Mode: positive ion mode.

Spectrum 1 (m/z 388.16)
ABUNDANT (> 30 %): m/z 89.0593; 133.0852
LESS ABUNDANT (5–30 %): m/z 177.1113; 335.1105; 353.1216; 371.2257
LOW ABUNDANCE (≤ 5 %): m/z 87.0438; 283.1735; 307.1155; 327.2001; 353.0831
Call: Fragments with one fitting formula: 133.0852 C6H13O3+, 89.0593 C4H9O2+. Possible markers: 133.0852 (polyethylene glycol unit), 89.0593 (polyethylene glycol unit). Observed at 3.5 min.

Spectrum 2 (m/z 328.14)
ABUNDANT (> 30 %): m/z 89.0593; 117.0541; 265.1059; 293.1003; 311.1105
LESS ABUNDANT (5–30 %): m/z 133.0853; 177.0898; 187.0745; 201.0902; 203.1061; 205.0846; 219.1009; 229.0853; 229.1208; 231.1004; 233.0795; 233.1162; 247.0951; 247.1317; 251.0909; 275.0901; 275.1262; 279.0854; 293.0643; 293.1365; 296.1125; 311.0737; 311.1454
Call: Fragments with one fitting formula: 133.0853 C6H13O3+, 117.0541 C5H9O3+, 89.0593 C4H9O2+. Possible markers: 133.0853 (polyethylene glycol unit), 89.0593 (polyethylene glycol unit). Observed at 3.4 min.

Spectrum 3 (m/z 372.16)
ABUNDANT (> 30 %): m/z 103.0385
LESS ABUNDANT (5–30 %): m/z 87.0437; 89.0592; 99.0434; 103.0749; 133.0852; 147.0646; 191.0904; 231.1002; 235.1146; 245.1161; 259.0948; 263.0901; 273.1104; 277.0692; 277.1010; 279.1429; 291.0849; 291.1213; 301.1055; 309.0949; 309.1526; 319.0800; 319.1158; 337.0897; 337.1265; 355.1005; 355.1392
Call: Reads as calcium adduct ion (CaC12H32N2O6S+). This scan alone may not settle the call. Observed at 3.4 min.

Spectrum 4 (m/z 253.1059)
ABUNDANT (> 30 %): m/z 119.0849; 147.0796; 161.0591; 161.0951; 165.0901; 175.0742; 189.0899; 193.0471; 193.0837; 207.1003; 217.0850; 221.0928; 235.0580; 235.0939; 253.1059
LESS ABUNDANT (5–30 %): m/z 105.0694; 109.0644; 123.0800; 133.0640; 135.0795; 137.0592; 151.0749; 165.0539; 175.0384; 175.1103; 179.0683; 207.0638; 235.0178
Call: Fragments with one fitting formula: 151.0749 C9H11O2+, 137.0592 C8H9O2+, 135.0795 C9H11O+, 123.0800 C8H11O+, 119.0849 C9H11+, 109.0644 C7H9O+, 105.0694 C8H9+. Observed at 3.5 min.

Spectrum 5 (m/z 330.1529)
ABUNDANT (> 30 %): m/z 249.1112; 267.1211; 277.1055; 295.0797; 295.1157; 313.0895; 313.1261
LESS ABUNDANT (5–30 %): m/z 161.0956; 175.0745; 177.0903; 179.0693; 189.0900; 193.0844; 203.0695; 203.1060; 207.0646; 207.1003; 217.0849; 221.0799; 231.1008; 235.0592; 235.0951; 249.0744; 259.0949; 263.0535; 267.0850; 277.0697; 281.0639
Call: Unknown. Observed at 3.4 min.

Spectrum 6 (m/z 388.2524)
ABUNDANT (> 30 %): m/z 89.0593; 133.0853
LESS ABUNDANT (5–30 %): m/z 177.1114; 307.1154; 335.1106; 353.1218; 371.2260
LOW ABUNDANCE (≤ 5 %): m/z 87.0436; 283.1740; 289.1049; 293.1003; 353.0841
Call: Fragments with one fitting formula: 133.0853 C6H13O3+, 89.0593 C4H9O2+. Possible markers: 133.0853 (polyethylene glycol unit), 89.0593 (polyethylene glycol unit). Observed at 3.5 min.

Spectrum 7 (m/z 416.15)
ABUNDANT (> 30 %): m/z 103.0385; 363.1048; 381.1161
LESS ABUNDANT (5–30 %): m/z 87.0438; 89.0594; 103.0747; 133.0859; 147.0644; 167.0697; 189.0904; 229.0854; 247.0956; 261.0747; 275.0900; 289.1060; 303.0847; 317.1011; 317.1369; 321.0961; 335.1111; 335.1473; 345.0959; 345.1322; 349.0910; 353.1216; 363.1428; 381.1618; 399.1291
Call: Fragments with one fitting formula: 167.0697 C9H11O3+, 147.0644 C6H11O4+, 103.0747 C5H11O2+, 103.0385 C4H7O3+, 89.0594 C4H9O2+, 87.0438 C4H7O2+. Possible markers: 89.0594 (polyethylene glycol unit). Observed at 3.5 min.

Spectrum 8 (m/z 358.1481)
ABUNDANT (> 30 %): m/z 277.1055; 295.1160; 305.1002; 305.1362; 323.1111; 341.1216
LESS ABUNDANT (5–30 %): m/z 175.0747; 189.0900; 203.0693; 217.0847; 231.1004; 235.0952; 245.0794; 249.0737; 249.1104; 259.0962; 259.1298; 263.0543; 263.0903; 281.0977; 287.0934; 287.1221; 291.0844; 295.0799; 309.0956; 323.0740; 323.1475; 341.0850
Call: Likely metal adduct ion. Observed at 3.5 min.

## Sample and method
Source given for the study: environmental samples
Mass spectrometer: Q Exactive
Sample metadata: material: soil dissolved organic matter; extract: solid phase extraction (PPL), methanol; method: C18 reverse phase, positive mode, Q Exactive
Study: Soil DOM
Tags: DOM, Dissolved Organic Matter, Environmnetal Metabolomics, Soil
